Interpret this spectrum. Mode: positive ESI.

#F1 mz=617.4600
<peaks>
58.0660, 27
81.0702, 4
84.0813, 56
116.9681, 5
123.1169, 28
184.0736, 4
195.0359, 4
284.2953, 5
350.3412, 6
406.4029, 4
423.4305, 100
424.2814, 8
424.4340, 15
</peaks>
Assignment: Low-mass fragments fit 123.1169 C9H15+, 84.0813 C5H10N+. Retention 5.5 min.

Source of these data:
Species: Homo sapiens
Acquired on: Q-Exactive MS
Study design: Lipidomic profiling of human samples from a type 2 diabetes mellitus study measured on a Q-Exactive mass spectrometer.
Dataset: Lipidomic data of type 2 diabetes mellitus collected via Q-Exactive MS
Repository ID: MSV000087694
